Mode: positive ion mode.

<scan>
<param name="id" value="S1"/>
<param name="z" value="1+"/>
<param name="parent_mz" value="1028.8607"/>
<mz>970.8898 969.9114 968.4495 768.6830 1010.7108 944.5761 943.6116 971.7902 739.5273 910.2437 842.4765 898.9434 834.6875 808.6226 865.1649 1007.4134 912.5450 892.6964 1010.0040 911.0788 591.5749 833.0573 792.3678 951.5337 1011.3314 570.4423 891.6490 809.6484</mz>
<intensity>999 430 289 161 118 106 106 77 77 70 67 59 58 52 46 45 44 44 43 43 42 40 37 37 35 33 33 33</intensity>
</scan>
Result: Best ion formula, uncertain: C67H114NO6+. Some main peaks are unassigned, so the spectrum may be mixed. Eluted at 1281 s.

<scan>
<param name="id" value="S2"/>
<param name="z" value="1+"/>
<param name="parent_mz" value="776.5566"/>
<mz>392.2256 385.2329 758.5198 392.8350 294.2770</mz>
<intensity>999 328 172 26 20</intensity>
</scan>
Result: Ion formula C45H79NO7P+; adduct and structure open. This scan alone may not settle the call. Eluted at 1288 s.

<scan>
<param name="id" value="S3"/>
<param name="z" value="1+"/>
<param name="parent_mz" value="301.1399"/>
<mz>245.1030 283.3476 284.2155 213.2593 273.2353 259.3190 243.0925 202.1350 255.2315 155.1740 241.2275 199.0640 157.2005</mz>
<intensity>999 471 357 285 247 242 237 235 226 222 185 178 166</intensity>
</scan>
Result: Best ion formula, uncertain: C16H22NaO4+. This scan alone may not settle the call. Eluted at 1290 s.

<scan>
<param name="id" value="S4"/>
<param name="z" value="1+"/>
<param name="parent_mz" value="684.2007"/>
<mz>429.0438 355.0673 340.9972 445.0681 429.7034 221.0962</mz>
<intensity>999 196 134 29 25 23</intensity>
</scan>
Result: Reads as siloxane background ion. This scan alone may not settle the call. Eluted at 1302 s.

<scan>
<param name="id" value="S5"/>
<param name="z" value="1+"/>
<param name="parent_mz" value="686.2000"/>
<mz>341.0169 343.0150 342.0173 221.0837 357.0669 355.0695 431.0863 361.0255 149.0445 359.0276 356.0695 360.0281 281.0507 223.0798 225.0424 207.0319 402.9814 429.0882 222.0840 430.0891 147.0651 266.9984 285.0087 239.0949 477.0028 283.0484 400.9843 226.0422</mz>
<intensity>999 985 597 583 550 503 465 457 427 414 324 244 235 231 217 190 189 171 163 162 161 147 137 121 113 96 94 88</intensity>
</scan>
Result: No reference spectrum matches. No confident formula. By mass alone: 149.0445 C5H9O5+, 147.0651 C6H11O4+. Eluted at 1305 s.

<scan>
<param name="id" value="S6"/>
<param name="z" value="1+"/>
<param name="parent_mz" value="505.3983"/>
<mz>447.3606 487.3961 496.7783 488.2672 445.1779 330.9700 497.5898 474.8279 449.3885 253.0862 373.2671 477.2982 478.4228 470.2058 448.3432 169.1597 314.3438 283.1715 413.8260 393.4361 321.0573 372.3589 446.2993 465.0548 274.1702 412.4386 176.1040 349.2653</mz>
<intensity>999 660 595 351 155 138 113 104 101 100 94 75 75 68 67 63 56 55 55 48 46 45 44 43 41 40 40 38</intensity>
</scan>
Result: Best ion formula, uncertain: C30H53N2O4+. This scan alone may not settle the call. Eluted at 1308 s.

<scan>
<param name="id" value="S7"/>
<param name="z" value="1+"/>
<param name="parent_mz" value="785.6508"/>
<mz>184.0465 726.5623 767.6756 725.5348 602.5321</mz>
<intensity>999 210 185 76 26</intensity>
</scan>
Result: Ion formula C45H90N2O6P+; adduct and structure open. This scan alone may not settle the call. Eluted at 1316 s.

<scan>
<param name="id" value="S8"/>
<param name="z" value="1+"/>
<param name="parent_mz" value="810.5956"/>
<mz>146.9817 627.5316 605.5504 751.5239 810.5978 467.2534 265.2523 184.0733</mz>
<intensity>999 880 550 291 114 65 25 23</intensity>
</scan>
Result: Ion formula C44H86NNaO8P+; adduct and structure open. This scan alone may not settle the call. Eluted at 1318 s.
Peak assignments: 146.9817 C2H5NaO4P+ | 467.2534 C23H41NaO6P+ | 605.5504 C39H73O4+ | 751.5239 C41H77NaO8P+ loss of C3H9N | 810.5978 precursor

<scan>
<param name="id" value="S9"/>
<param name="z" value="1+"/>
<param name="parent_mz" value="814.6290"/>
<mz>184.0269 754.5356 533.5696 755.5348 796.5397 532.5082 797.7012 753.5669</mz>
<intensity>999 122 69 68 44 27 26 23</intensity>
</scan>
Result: Best ion formula, uncertain: C46H89NO8P+. This scan alone may not settle the call. Eluted at 1320 s.

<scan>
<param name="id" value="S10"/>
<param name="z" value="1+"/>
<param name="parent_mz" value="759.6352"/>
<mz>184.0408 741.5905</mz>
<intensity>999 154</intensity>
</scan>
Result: Best ion formula, uncertain: C43H88N2O6P+. This scan alone may not settle the call. Eluted at 1327 s.

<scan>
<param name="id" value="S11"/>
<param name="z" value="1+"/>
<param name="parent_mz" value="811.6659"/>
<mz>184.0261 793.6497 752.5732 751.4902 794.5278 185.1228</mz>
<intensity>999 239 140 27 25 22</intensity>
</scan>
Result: Best ion formula, uncertain: C47H92N2O6P+. This scan alone may not settle the call. Eluted at 1341 s.

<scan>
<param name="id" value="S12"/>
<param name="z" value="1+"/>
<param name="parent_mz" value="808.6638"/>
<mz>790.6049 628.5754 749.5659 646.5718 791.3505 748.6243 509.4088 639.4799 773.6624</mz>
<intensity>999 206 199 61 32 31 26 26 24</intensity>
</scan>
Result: Ion formula C48H90NO8+; adduct and structure open. This scan alone may not settle the call. Some main peaks are unassigned, so the spectrum may be mixed. Eluted at 1350 s.

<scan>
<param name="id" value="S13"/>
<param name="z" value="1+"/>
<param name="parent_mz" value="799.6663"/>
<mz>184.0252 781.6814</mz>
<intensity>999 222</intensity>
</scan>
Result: Ion formula C46H92N2O6P+; adduct and structure open. This scan alone may not settle the call. Eluted at 1352 s.

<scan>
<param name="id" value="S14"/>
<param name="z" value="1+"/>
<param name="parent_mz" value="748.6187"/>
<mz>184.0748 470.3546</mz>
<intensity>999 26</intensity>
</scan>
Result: Likely the lipid PC O-34:0 (C42H86NO7P, [M+H]+). Eluted at 1363 s.
Peak assignments: 184.0748 C12H10NO+

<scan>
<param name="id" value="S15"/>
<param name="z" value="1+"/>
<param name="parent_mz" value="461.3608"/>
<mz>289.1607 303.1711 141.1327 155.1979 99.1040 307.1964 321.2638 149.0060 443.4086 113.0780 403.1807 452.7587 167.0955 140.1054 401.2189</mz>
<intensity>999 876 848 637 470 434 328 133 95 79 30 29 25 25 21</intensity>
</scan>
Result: Ion formula C29H49O4+; adduct and structure open. This scan alone may not settle the call. Some main peaks are unassigned, so the spectrum may be mixed. Eluted at 1363 s.

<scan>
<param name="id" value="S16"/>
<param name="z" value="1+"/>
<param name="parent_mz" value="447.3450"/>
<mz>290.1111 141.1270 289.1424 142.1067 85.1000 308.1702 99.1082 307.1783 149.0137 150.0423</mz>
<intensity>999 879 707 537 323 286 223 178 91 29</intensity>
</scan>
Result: Best ion formula, uncertain: C28H47O4+. Some main peaks are unassigned, so the spectrum may be mixed. Eluted at 1365 s.

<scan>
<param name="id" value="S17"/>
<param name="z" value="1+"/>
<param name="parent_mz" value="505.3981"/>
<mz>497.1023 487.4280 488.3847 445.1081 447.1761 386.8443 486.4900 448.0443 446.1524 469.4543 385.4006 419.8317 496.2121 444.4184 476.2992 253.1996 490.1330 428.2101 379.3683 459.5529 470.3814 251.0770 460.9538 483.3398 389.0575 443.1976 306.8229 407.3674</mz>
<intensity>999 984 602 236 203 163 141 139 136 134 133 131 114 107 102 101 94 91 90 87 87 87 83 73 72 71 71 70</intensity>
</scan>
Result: Best ion formula, uncertain: C30H53N2O4+. This scan alone may not settle the call. Some main peaks are unassigned, so the spectrum may be mixed. Eluted at 1366 s.

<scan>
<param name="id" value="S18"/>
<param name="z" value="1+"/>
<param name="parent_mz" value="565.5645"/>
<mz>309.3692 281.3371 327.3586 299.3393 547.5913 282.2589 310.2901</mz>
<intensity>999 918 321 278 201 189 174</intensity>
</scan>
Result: Ion formula C36H73N2O2+; adduct and structure open. This scan alone may not settle the call. Some main peaks are unassigned, so the spectrum may be mixed. Eluted at 1368 s.

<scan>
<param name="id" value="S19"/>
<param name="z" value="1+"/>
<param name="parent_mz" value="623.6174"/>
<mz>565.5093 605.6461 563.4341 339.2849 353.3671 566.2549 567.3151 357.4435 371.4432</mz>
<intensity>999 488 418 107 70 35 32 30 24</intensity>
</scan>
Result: Reads as inorganic or metal-containing ion. This scan alone may not settle the call. Eluted at 1369 s.

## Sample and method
Instrument: LTQ Velos ETD
Method: LC-MS/MS lipidomics, positive mode
Run type: pooled QC
Title: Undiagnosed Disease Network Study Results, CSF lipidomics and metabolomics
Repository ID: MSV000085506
